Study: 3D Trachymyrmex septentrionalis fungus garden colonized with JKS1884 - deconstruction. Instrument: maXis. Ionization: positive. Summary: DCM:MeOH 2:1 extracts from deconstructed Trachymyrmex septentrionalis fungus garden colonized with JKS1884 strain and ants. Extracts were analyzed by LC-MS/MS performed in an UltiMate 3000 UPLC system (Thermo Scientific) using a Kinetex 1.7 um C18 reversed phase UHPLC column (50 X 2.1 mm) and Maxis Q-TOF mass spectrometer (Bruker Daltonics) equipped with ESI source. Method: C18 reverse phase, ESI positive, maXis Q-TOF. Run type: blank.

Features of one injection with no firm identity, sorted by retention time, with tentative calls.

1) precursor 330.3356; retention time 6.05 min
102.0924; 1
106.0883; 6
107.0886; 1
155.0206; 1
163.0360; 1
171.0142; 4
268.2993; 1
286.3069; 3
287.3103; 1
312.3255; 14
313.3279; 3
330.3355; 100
Losses from the precursor: H2O to 312.3255. Ion formula C20H44NO2+; adduct and structure open.

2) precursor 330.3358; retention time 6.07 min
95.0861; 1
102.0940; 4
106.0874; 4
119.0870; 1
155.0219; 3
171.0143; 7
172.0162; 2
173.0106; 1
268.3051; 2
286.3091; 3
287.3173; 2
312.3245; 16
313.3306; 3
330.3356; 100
Best ion formula, uncertain: C20H44NO2+.

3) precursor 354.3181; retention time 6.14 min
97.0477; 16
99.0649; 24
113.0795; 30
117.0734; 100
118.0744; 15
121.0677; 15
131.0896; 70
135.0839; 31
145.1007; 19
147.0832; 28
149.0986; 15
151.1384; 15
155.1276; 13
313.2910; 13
By mass alone: 145.1007 C11H13+. No formula scored well. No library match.

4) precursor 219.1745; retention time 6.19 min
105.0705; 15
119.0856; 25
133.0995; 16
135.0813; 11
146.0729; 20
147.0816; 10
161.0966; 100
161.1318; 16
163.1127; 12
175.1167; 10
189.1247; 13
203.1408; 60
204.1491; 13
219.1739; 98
Losses from the precursor: C4H8 to 163.1127. Ion C15H23O+, likely [M+H]+ of C15H22O; structure open. (p = 0.82)

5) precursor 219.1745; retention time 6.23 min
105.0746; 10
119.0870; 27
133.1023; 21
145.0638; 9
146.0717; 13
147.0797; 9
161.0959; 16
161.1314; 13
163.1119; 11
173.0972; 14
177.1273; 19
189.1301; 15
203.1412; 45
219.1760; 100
Losses from the precursor: C3H6 to 177.1273, C4H8 to 163.1119. Best ion formula, uncertain: C15H23O+.

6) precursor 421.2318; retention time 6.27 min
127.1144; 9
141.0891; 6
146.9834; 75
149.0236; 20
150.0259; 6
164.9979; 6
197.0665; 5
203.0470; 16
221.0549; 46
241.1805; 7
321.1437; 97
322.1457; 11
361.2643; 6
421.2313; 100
[M+Na]+ of C18H39O7P; best candidate, uncertain: Tri(butoxyethyl)phosphate, CCCCOCCOP(=O)(OCCOCCCC)OCCOCCCC. (p = 0.61).
Candidates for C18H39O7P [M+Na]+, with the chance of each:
- 0.68 Tri(butoxyethyl)phosphate, CCCCOCCOP(=O)(OCCOCCCC)OCCOCCCC
- 0.32 none of these

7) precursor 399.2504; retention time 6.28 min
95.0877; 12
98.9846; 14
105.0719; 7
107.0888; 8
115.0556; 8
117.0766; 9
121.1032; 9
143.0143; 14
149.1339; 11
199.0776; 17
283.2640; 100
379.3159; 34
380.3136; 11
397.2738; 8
Best ion formula, uncertain: C18H40O7P+. Some main peaks are unassigned, so the spectrum may be mixed.

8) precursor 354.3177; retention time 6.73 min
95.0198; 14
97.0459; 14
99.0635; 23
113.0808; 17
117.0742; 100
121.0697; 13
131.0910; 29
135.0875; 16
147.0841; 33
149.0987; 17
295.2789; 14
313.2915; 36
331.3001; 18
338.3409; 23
No formula scored well. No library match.

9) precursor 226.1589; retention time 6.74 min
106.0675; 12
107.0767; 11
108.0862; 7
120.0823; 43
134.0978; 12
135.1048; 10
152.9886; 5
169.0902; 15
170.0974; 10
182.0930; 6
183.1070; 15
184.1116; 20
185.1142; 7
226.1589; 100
Losses from the precursor: C3H6 to 184.1116, C4H8 to 170.0974. Best ion formula, uncertain: C16H20N+. The call may need more than this one scan.

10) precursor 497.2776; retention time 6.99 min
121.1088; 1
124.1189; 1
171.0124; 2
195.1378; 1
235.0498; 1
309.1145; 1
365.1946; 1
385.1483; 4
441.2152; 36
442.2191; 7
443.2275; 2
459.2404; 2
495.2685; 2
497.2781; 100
Losses from the precursor: C4H8 to 441.2152. Ion C28H43NaO4P+, likely [M+Na]+ of C28H43O4P; structure open. Likely class: Organic phosphoric acids and derivatives. Another ion of the same compound would help confirm this. (p = 0.84)

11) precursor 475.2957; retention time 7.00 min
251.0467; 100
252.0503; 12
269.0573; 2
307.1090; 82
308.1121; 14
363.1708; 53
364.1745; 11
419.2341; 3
Ion C28H44O4P+, likely [M+H]+ of C28H43O4P; structure open. Likely class: Organic phosphoric acids and derivatives. (p = 0.90).
Candidates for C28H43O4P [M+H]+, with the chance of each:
- 0.30 bis(2,4-ditert-butylphenyl) hydrogen phosphate, CC(C)(C)c1ccc(OP(=O)(O)Oc2ccc(C(C)(C)C)cc2C(C)(C)C)c(C(C)(C)C)c1
- 0.07 bis(2,6-ditert-butylphenyl) hydrogen phosphate, CC(C)(C)c1cccc(C(C)(C)C)c1OP(=O)(O)Oc1c(C(C)(C)C)cccc1C(C)(C)C
- 0.04 CC(C)(C)CC(C)(C)c1ccc(OP(=O)(O)Oc2ccc(C(C)(C)CC(C)(C)C)cc2)cc1
- 0.03 bis(3,5-ditert-butylphenyl) hydrogen phosphate, CC(C)(C)c1cc(OP(=O)(O)Oc2cc(C(C)(C)C)cc(C(C)(C)C)c2)cc(C(C)(C)C)c1
- 0.56 none of these

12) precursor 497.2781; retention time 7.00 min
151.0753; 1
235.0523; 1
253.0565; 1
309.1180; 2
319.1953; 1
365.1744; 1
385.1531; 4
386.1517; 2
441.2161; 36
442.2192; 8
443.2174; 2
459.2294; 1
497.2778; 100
Losses from the precursor: C4H8 to 441.2161. Ion C28H43NaO4P+, likely [M+Na]+ of C28H43O4P; structure open. Likely class: Organic phosphoric acids and derivatives. Another ion of the same compound would help confirm this. (p = 0.84)

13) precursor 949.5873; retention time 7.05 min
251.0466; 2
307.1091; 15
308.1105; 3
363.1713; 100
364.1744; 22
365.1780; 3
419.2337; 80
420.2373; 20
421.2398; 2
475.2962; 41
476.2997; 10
Best ion formula, uncertain: C56H87O8P2+. (p = 0.68).
Candidates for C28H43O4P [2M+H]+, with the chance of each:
- 0.30 bis(2,4-ditert-butylphenyl) hydrogen phosphate, CC(C)(C)c1ccc(OP(=O)(O)Oc2ccc(C(C)(C)C)cc2C(C)(C)C)c(C(C)(C)C)c1
- 0.70 none of these

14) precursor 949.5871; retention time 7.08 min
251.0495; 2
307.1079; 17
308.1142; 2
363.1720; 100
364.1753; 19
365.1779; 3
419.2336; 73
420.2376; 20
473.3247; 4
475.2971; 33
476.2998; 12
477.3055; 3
Best ion formula, uncertain: C56H87O8P2+. (p = 0.68).
Candidates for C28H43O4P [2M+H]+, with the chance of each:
- 0.30 bis(2,4-ditert-butylphenyl) hydrogen phosphate, CC(C)(C)c1ccc(OP(=O)(O)Oc2ccc(C(C)(C)C)cc2C(C)(C)C)c(C(C)(C)C)c1
- 0.70 none of these

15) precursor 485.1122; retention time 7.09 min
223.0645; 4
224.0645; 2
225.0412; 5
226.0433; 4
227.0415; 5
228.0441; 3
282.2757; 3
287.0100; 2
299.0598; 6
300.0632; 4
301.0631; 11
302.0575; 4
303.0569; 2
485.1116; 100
Best ion formula, uncertain: C23H21F3N2NaO3S+. Another ion of the same compound would help confirm this. (p = 0.90)

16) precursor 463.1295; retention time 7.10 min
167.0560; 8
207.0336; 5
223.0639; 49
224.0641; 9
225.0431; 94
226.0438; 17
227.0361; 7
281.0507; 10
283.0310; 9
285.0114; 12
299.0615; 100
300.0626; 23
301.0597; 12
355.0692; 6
No formula scored well. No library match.

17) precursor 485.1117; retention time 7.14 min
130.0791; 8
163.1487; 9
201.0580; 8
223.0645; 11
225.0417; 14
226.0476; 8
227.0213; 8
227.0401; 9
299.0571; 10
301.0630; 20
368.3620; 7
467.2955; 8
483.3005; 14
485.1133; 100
Best ion formula, uncertain: C23H21F3N2NaO3S+. Another ion of the same compound would help confirm this. (p = 0.89)

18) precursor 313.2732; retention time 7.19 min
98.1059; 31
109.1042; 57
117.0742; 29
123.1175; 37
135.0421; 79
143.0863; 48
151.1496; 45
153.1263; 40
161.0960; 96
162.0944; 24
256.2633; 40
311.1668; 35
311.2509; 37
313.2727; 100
Best ion formula, uncertain: C19H37O3+.

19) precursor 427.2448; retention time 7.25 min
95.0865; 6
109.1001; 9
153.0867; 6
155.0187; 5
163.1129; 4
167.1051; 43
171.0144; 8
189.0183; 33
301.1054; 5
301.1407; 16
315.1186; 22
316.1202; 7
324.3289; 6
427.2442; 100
Best ion formula, uncertain: C24H36NaO5+. (p = 0.60)

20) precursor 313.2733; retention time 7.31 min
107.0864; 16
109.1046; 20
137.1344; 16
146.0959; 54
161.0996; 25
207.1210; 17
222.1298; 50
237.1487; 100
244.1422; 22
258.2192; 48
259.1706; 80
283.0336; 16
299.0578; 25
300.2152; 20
Best ion formula, uncertain: C19H37O3+. Some main peaks are unassigned, so the spectrum may be mixed.

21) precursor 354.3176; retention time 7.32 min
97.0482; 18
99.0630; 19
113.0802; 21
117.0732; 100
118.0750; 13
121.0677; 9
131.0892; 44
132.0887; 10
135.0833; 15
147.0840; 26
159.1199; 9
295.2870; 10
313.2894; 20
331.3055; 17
No formula scored well. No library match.

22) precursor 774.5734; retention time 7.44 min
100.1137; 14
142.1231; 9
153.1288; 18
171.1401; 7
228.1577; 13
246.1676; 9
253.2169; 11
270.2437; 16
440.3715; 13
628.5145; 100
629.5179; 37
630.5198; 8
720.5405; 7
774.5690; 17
Tentatively Rhizoleucinoside, CCCCCCCC(CC(=O)NC(CO)CC(C)C)OC(=O)CC(CCCCCCC)OC(=O)CC(CCCCCCC)OC1OC(C)C(O)C(O)C1O or a related isomer (C42H79NO11, [M+H]+). Likely class: Fatty Acyls. (p = 0.58).
Candidates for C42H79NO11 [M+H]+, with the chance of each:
- 0.58 Rhizoleucinoside, CCCCCCCC(CC(=O)NC(CO)CC(C)C)OC(=O)CC(CCCCCCC)OC(=O)CC(CCCCCCC)OC1OC(C)C(O)C(O)C1O
- 0.42 none of these

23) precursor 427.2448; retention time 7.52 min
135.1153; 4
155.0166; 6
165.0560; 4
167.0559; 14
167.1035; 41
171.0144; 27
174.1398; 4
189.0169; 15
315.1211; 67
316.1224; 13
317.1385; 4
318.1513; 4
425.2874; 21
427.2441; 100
Best ion formula, uncertain: C24H36NaO5+.

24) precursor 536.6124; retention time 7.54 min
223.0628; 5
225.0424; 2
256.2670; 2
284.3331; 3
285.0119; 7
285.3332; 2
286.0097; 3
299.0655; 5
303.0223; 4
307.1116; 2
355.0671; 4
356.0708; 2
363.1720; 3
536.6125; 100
Best ion formula, uncertain: C37H78N+.

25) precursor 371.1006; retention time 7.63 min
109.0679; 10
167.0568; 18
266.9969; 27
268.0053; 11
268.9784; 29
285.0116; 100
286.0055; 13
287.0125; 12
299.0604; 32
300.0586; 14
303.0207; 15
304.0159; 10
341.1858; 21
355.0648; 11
Likely siloxane background ion. (p = 0.95)

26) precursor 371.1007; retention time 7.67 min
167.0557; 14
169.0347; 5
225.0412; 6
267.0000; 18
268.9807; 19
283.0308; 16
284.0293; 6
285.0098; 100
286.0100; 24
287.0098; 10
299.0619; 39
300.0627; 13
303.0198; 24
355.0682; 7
Likely siloxane background ion. (p = 0.95)

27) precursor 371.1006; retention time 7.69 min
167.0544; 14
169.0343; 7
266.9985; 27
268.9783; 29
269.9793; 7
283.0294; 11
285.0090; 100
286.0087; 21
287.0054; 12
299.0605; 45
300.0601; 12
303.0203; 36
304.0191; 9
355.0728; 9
Likely siloxane background ion. (p = 0.95)

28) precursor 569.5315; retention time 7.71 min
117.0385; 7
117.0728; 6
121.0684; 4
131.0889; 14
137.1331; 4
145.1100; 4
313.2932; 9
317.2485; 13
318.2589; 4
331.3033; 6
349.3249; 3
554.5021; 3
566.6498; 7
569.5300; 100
By mass alone: 137.1331 C10H17+. No formula scored well. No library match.

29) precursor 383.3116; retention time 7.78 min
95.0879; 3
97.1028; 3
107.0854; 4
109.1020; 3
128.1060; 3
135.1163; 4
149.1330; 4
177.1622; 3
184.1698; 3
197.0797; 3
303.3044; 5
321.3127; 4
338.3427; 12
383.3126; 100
By mass alone: 149.1330 C11H17+, 135.1163 C10H15+, 109.1020 C8H13+, 107.0854 C8H11+. No formula scored well. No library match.
